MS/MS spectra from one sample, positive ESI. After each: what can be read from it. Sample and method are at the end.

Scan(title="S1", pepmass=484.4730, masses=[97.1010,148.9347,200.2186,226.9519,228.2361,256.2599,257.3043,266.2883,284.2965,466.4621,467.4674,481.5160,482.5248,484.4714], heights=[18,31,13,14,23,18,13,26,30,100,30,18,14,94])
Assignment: Probably Cer 30:0;O2, C30H61NO3, as [M+H]+. tR 8.9 min.

Scan(title="S2", pepmass=447.3473, masses=[85.0256,153.0546,177.0550,178.0538,181.1559,195.0655,196.0677,242.8604,261.1516,331.0177,332.3434,445.2390,445.3614,447.3527], heights=[5,5,96,6,4,100,12,6,4,4,4,10,5,10], ion=["","C8H9O3+","C10H9O3+","","","C10H11O4+","","","","","","","",""])
Assignment: Best ion formula, uncertain: C28H47O4+. tR 9.0 min.
Chance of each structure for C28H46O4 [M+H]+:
octadecyl (E)-3-(4-hydroxy-3-methoxyphenyl)prop-2-enoate, CCCCCCCCCCCCCCCCCCOC(=O)C=Cc1ccc(O)c(OC)c1 (0.21)
COc1cc(C=CC(=O)OCCCCCCCCCCCCCCCC(C)C)ccc1O (0.20)
octadecyl (E)-3-(3-hydroxy-4-methoxyphenyl)prop-2-enoate, CCCCCCCCCCCCCCCCCCOC(=O)C=Cc1ccc(OC)c(O)c1 (0.07)
CCCCC(OC(=O)c1cc(C)c(C)cc1C(=O)OC(CCCC)C(C)(C)C)C(C)(C)C (0.04)
none of these (0.48)

Scan(title="S3", pepmass=593.5122, masses=[175.1314,186.1237,245.2233,258.8899,264.2696,313.2730,314.2787,337.2709,338.2775,575.5039,576.5158,576.5749,590.3768,593.5102], heights=[7,10,17,8,9,100,19,73,12,35,18,14,7,21], ion=["C9H19O3+","","","","","C19H37O3+","","C21H37O3+","","C37H67O4+ (H2O lost)","","","","C37H69O5+ precursor"])
Assignment: Ion C37H69O5+, likely [M+H]+ of C37H68O5; structure open. Likely class: Glycerolipids. tR 9.0 min.

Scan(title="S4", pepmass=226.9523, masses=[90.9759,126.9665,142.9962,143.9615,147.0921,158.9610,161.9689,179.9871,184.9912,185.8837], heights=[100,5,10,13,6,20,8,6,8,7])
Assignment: Reads as inorganic or metal-containing ion. tR 9.1 min.

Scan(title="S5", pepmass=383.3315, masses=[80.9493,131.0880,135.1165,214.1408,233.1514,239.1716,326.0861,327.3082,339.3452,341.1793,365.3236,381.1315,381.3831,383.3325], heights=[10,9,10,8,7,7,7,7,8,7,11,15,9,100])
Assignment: Best ion formula, uncertain: C27H43O+. A better scan would help confirm this. tR 9.1 min.

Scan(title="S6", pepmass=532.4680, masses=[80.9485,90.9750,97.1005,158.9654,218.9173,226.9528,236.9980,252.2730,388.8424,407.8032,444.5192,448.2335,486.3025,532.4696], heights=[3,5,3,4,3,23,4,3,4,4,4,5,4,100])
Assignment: The ion is C32H63NNaO3+. This ion alone may not settle the call. tR 9.2 min.

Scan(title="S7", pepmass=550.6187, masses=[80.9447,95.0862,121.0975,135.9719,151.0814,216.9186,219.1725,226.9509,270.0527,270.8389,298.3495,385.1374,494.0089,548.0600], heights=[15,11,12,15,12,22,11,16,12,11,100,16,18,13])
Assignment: By mass alone: 95.0862 C7H11+. tR 9.2 min.

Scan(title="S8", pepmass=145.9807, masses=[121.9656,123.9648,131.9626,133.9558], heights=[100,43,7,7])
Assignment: Reads as inorganic or metal-containing ion. tR 9.3 min.

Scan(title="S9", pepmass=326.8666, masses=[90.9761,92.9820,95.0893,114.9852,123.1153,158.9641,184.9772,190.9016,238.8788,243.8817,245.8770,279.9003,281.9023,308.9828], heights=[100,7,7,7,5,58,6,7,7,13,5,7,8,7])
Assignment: Reads as inorganic or metal-containing ion. tR 9.3 min.

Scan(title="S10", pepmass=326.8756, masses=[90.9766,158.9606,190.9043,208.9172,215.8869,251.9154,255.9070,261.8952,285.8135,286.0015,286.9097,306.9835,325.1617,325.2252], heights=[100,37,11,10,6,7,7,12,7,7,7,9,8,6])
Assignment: Likely salt cluster ion: C2H4O4Cl2F3Na3K+. A better scan would help confirm this. tR 9.3 min.

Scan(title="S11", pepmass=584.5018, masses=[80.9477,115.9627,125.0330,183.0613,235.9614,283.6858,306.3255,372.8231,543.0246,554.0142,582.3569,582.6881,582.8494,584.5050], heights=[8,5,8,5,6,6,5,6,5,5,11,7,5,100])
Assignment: The ion is C36H67NNaO3+. This ion alone may not settle the call. tR 9.3 min.

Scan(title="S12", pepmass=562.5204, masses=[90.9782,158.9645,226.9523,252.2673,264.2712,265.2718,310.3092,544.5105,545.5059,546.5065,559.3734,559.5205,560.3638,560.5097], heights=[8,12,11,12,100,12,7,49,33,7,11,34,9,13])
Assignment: The ion is C36H68NO3+. A better scan would help confirm this. tR 9.4 min.

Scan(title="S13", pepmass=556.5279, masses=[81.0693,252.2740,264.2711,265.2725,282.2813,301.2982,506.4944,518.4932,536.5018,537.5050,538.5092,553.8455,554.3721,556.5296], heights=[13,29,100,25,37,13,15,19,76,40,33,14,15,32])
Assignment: The ion is C34H70NO4+. A better scan would help confirm this. tR 9.4 min.

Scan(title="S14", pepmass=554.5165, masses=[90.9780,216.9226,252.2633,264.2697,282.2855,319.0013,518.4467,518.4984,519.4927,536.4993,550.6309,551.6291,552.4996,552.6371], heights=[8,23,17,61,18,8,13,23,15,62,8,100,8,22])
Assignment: The ion is C34H68NO4+. Some main peaks are unassigned, so the spectrum may be mixed. tR 9.4 min.

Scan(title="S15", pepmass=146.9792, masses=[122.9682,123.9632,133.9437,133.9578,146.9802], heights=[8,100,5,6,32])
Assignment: Reads as inorganic or metal-containing ion. tR 9.5 min.

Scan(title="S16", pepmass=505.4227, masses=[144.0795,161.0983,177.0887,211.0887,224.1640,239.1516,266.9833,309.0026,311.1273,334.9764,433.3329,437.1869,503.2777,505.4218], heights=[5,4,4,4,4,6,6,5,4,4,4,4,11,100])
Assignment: Best ion formula, uncertain: C30H58NaO4+. This ion alone may not settle the call. tR 9.5 min.

Scan(title="S17", pepmass=483.4419, masses=[83.0852,121.1007,123.1142,135.1160,139.1134,157.1244,183.1724,201.1842,219.1953,265.2523,266.2542,283.2634,447.4141,465.4280], heights=[17,18,11,17,11,10,15,28,20,100,20,34,12,10], ion=["C6H11+","C9H13+","","C10H15+","","","","C12H25O2+","C12H27O3+","C18H33O+","","C18H35O2+","","C30H57O3+ (H2O lost)"])
Assignment: [M+H]+ of C30H58O4; a weak lead is 12-dodecanoyloxyoctadecanoic acid, CCCCCCCCCCCC(=O)OC(CCCCCC)CCCCCCCCCCC(=O)O or something close to it. Likely class: Fatty Acyls. tR 9.5 min.
Chance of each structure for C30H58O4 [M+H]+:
FAHFA 30:0, CCCCCCCCCCCC(=O)OC(CCCCCCCCC)CCCCCCCC(=O)O (0.10)
12-dodecanoyloxyoctadecanoic acid, CCCCCCCCCCCC(=O)OC(CCCCCC)CCCCCCCCCCC(=O)O (0.10)
10-dodecanoyloxyoctadecanoic acid, CCCCCCCCCCCC(=O)OC(CCCCCCCC)CCCCCCCCC(=O)O (0.04)
none of these (0.76)

Scan(title="S18", pepmass=369.3518, masses=[83.0853,95.0856,109.0996,119.0854,121.1006,123.1168,135.1157,147.1171,161.1323,175.1498,215.1791,229.1969,259.2445,369.3520], heights=[4,5,9,4,6,5,8,20,13,6,3,4,5,100], ion=["C6H11+","C7H11+","","C9H11+","C9H13+","C9H15+","C10H15+","C11H15+","C12H17+","","C16H23+ (C11H22 lost)","","","C27H45+ precursor"])
Assignment: [M+H-2H2O]+ of C27H48O2; a weak lead is 5beta-cholestane-3alpha,7alpha-diol, CC(C)CCCC(C)C1CCC2C3C(O)CC4CC(O)CCC4(C)C3CCC12C or something close to it. Likely class: Steroids and steroid derivatives. tR 9.5 min.
Chance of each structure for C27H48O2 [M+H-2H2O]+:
5-beta-cholestan-3-beta,6-beta-diol, CC(C)CCCC(C)C1CCC2C3CC(O)C4CC(O)CCC4(C)C3CCC12C (0.13)
CC(C)CCCC(C)C1CCC2C3CCC4CC(O)CC(O)C4(C)C3CCC12C (0.06)
5beta-cholestane-3alpha,7alpha-diol, CC(C)CCCC(C)C1CCC2C3C(O)CC4CC(O)CCC4(C)C3CCC12C (0.05)
5alpha-Hydroxycholesterol, CC(C)CCCC(C)C1CCC2C3CCC4(O)CC(O)CCC4(C)C3CCC12C (0.05)
none of these (0.71)

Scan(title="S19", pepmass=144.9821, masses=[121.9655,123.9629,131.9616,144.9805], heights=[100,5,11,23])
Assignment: Reads as inorganic or metal-containing ion. tR 9.5 min.

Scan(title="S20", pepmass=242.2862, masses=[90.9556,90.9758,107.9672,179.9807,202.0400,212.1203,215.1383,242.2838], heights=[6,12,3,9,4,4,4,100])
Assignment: Best ion formula, uncertain: C16H36N+. A better scan would help confirm this. tR 9.6 min.

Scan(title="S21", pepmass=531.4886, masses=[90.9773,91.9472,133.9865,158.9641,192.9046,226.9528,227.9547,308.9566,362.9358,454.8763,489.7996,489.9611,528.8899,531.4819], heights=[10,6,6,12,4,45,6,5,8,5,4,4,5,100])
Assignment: The ion is C32H64N2NaO2+. This ion alone may not settle the call. tR 9.6 min.

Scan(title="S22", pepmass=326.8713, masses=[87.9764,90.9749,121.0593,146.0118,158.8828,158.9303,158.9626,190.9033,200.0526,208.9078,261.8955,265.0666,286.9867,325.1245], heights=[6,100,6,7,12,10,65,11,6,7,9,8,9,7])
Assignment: Reads as inorganic or metal-containing ion. tR 9.7 min.

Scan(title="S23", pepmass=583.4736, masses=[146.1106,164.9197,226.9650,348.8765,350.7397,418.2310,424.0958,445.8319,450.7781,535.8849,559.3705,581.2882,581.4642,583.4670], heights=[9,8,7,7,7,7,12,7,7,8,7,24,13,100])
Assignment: Best ion formula, uncertain: C36H64NaO4+. This ion alone may not settle the call. tR 9.7 min.

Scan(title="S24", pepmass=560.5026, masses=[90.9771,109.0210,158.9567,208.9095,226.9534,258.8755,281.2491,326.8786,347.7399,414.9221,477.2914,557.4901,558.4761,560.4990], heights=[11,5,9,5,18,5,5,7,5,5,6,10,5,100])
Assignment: Best ion formula, uncertain: C36H66NO3+. A better scan would help confirm this. tR 9.7 min.

Scan(title="S25", pepmass=520.5087, masses=[87.0441,216.9177,226.9549,228.9546,252.2627,264.2687,265.2698,278.2475,282.2793,283.2842,361.2046,517.3453,517.3701,520.5089], heights=[6,6,7,6,13,100,18,6,14,6,5,6,7,65], ion=["C4H7O2+","","","","","C18H34N+","","C18H32NO+","C18H36NO+","","","","","C34H66NO2+ precursor"])
Assignment: The ion is C34H66NO2+. Likely class: Sphingolipids. A better scan would help confirm this. tR 9.8 min.

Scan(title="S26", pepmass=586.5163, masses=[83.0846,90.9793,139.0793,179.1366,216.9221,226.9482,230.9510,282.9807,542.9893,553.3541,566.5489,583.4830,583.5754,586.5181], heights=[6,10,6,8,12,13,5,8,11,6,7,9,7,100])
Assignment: The ion is C36H69NNaO3+. This ion alone may not settle the call. tR 9.8 min.

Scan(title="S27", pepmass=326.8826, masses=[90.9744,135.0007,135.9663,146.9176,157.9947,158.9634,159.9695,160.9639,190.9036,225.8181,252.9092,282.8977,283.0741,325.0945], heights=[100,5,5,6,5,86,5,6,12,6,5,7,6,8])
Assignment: Reads as inorganic or metal-containing ion. A better scan would help confirm this. tR 9.8 min.

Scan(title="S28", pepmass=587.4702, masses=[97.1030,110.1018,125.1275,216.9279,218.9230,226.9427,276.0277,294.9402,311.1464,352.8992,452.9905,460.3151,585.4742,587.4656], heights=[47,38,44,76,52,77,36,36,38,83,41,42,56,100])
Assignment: Best ion formula, uncertain: C37H63O5+. A better scan would help confirm this. tR 9.8 min.

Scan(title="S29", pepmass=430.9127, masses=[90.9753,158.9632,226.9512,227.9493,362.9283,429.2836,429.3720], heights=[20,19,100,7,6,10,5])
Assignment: Reads as inorganic or metal-containing ion. tR 9.9 min.

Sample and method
Sample origin: Homo sapiens
Acquired on: impact
Preparation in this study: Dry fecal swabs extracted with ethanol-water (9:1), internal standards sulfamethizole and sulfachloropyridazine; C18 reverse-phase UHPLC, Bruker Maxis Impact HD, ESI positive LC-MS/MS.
Extract: ethanol-water (9:1)
Method: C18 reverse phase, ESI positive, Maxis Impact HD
Material: feces
Time: day 18
Clinical group: healthy
Project: Malawi Legume Study
